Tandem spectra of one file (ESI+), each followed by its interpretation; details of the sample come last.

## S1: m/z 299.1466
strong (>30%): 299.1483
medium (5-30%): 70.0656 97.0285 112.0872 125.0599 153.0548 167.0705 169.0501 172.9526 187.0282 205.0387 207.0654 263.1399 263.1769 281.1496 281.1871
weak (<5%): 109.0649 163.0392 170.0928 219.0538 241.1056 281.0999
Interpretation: By mass alone: 170.0928 C7H12N3O2+, 112.0872 C5H10N3+, 109.0649 C7H9O+, 97.0285 C5H5O2+, 70.0656 C4H8N+. Possible markers: 70.0656 (proline immonium). Elutes at 0.7 min.

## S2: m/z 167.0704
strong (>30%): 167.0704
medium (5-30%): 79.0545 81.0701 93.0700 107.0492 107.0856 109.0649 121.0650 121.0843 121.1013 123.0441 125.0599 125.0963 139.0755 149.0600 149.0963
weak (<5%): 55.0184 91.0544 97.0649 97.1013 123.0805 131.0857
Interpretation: Neutral losses: H2O to 149.0600, C2H2O to 125.0599, CH2O2 to 121.0650, C2H2O3 to 93.0700. By mass alone: 125.0599 C7H9O2+, 123.0805 C8H11O+, 123.0441 C7H7O2+, 121.0650 C8H9O+, 109.0649 C7H9O+, 107.0856 C8H11+, 107.0492 C7H7O+, 97.0649 C6H9O+, 93.0700 C7H9+, 91.0544 C7H7+, 81.0701 C6H9+, 79.0545 C6H7+, 55.0184 C3H3O+. Possible markers: 91.0544 (benzyl or tropylium). Elutes at 0.7 min.

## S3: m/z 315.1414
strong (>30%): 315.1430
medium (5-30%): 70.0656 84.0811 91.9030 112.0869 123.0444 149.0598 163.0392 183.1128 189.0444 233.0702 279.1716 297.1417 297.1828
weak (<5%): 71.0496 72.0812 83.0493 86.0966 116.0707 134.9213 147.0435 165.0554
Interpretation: By mass alone: 123.0444 C7H7O2+, 116.0707 C5H10NO2+, 112.0869 C5H10N3+, 86.0966 C5H12N+, 84.0811 C5H10N+, 83.0493 C5H7O+, 72.0812 C4H10N+, 71.0496 C4H7O+, 70.0656 C4H8N+. Possible markers: 86.0966 (leucine or isoleucine immonium), 84.0811 (lysine or pipecolate immonium), 70.0656 (proline immonium). Elutes at 0.7 min.

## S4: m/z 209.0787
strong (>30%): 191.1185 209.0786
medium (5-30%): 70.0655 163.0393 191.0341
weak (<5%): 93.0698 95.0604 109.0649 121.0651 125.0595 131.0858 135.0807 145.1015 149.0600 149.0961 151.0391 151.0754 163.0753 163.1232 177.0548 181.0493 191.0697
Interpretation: By mass alone: 125.0595 C7H9O2+, 109.0649 C7H9O+, 93.0698 C7H9+, 70.0655 C4H8N+. Possible markers: 70.0655 (proline immonium). Elutes at 0.7 min.

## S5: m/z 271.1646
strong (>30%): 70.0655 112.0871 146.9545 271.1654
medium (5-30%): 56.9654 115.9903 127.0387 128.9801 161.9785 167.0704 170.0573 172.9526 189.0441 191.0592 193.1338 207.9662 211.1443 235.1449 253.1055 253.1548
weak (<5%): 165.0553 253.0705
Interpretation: Tentative composition C13H23N2O4+. A better scan would help confirm this. Elutes at 0.7 min.

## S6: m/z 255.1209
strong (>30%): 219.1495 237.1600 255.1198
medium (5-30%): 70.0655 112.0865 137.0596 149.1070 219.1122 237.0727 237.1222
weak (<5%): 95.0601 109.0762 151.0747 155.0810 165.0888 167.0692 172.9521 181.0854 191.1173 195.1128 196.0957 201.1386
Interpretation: By mass alone: 149.1070 C9H13N2+, 112.0865 C5H10N3+, 109.0762 C6H9N2+, 95.0601 C5H7N2+, 70.0655 C4H8N+. Possible markers: 70.0655 (proline immonium). Elutes at 0.7 min.

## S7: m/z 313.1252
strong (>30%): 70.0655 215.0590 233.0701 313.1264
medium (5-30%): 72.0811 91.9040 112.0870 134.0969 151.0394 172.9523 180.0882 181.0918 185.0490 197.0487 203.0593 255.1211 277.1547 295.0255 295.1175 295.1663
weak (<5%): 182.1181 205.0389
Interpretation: By mass alone: 112.0870 C5H10N3+, 72.0811 C4H10N+, 70.0655 C4H8N+. Possible markers: 70.0655 (proline immonium). Elutes at 0.8 min.

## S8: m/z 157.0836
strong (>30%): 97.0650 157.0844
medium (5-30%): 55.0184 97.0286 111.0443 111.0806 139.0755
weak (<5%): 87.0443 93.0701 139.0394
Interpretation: Tentative composition C6H14NaO3+. This spectrum alone may not be enough to confirm it. Confidence 0.71. Elutes at 0.8 min.
Peak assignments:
  55.0184 = C3H3O+
  87.0443 = C4H7O2+ (loss of C2H7NaO)
  97.0650 = C6H9O+ (loss of H5NaO2)
  157.0844 = C6H14NaO3+ (precursor)

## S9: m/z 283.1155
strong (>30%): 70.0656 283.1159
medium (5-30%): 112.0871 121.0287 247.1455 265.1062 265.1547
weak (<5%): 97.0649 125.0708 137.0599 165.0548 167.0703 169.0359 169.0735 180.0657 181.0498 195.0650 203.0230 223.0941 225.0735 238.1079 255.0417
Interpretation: Neutral losses: H2O to 265.1062. By mass alone: 125.0708 C6H9N2O+, 112.0871 C5H10N3+, 97.0649 C6H9O+, 70.0656 C4H8N+. Possible markers: 70.0656 (proline immonium). Elutes at 0.8 min.

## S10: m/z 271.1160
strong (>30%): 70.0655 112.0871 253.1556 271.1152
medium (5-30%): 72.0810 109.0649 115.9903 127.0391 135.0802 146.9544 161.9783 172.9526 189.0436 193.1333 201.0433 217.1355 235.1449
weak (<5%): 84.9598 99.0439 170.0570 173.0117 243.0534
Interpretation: By mass alone: 135.0802 C9H11O+, 127.0391 C6H7O3+, 112.0871 C5H10N3+, 109.0649 C7H9O+, 99.0439 C5H7O2+, 72.0810 C4H10N+, 70.0655 C4H8N+. Possible markers: 70.0655 (proline immonium). Elutes at 0.8 min.

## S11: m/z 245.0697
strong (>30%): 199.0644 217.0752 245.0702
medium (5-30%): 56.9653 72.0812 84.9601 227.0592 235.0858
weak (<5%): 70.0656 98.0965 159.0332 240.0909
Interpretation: Reads as metal adduct ion. Confidence 0.85. Elutes at 0.8 min.

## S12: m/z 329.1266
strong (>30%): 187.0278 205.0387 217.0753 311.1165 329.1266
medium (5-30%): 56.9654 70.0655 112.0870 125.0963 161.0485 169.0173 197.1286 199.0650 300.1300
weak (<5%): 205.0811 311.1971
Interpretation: Neutral losses: H2O to 311.1165. By mass alone: 125.0963 C8H13O+, 112.0870 C5H10N3+, 70.0655 C4H8N+. Possible markers: 70.0655 (proline immonium). Elutes at 0.9 min.

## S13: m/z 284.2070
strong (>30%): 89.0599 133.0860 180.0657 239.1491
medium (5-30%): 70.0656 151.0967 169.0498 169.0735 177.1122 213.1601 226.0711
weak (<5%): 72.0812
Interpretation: [M+NH4]+ of C12H26O6; best candidate, uncertain: 3,6,9,12,15-Pentaoxaheptadecan-1-ol, CCOCCOCCOCCOCCOCCO. Confidence 0.51. Elutes at 0.9 min.
Peak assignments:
  89.0599 = C4H9O2+
  133.0860 = C6H13O3+
  151.0967 = C6H15O4+
  239.1491 = C10H23O6+ (loss of C2H7N)
Candidates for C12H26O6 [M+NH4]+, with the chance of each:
  3,6,9,12,15-Pentaoxaheptadecan-1-ol, CCOCCOCCOCCOCCOCCO, p=51%
  something else, p=49%

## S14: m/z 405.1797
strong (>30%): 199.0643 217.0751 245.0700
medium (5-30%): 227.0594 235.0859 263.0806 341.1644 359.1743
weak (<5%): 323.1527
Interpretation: Formula candidates: C16H29N4O6S+, score 0.13. Elutes at 0.9 min.

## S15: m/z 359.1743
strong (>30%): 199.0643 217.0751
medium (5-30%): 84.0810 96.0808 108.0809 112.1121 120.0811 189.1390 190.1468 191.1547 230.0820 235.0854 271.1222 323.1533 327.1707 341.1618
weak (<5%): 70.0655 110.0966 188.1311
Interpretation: Neutral losses: 2 H2O to 323.1533. By mass alone: 120.0811 C8H10N+, 112.1121 C7H14N+, 108.0809 C7H10N+, 96.0808 C6H10N+, 84.0810 C5H10N+. Elutes at 0.9 min.

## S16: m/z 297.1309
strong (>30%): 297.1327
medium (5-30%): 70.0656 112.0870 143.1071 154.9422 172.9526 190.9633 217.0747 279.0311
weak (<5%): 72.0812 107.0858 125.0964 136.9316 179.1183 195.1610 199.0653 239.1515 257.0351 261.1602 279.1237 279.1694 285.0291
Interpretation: By mass alone: 143.1071 C8H15O2+, 125.0964 C8H13O+, 112.0870 C5H10N3+, 107.0858 C8H11+, 72.0812 C4H10N+, 70.0656 C4H8N+. Possible markers: 70.0656 (proline immonium). Elutes at 1.0 min.

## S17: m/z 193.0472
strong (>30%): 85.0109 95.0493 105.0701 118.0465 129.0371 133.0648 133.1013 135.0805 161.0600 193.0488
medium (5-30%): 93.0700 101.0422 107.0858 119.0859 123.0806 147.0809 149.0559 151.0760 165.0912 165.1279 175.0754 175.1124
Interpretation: Tentative composition C8H10NaO4+. Another ion of the same compound would help confirm this. Much of the strong signal is not assigned to this ion. Elutes at 1.0 min.

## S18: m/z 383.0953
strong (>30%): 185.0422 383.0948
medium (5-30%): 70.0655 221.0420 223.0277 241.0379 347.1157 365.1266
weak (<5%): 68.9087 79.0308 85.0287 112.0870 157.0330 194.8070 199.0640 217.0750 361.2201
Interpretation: Neutral losses: C6H10O5 to 221.0420. By mass alone: 112.0870 C5H10N3+, 85.0287 C4H5O2+, 70.0655 C4H8N+. Possible markers: 70.0655 (proline immonium). Elutes at 1.0 min.

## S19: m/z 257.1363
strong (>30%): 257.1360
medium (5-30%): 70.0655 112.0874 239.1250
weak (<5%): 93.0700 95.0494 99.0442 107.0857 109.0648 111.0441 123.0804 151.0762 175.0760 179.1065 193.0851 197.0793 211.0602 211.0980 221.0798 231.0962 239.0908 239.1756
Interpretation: Neutral losses: H2O to 239.1250. By mass alone: 112.0874 C5H10N3+, 107.0857 C8H11+, 93.0700 C7H9+, 70.0655 C4H8N+. Possible markers: 70.0655 (proline immonium). Formula candidates: C9H17N6O3+, score 0.46. Elutes at 1.0 min.

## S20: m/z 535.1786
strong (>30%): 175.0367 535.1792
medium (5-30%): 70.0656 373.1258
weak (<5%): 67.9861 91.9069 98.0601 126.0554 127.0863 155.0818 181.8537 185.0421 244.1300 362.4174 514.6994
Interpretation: Neutral losses: C6H10O5 to 373.1258. By mass alone: 155.0818 C7H11N2O2+, 126.0554 C6H8NO2+, 98.0601 C5H8NO+, 70.0656 C4H8N+. Possible markers: 70.0656 (proline immonium). Elutes at 1.0 min.

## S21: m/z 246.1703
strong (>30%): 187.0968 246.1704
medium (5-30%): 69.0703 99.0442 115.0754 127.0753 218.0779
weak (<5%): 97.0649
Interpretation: Ion C12H24NO4+, likely [M]+ of C12H24NO4; structure open. Class: Organonitrogen compounds. Confidence 0.87. Elutes at 1.1 min.
Peak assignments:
  69.0703 = C5H9+
  97.0649 = C6H9O+
  99.0442 = C5H7O2+
  115.0754 = C6H11O2+
  127.0753 = C7H11O2+
  187.0968 = C9H15O4+ (loss of C3H9N)
  246.1704 = C12H24NO4+ (precursor)

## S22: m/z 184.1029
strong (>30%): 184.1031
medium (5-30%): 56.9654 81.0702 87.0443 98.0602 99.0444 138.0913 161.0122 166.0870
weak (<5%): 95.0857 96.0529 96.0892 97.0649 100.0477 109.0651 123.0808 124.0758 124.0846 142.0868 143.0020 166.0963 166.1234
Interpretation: No confident match or formula. Elutes at 1.1 min.

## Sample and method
Organism: Homo sapiens
Instrument: Q Exactive
Study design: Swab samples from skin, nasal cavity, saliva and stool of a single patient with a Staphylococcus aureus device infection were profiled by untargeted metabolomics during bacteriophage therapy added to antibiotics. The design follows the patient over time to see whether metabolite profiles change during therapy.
Treatment: bacteriophage therapy with antibiotics
Clinical group: Staphylococcus aureus device infection
Method: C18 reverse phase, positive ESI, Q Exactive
Material: saliva swab
Extract: methanol-water (4:1)
Time: day 25
Study: Bacteriophage
Keywords: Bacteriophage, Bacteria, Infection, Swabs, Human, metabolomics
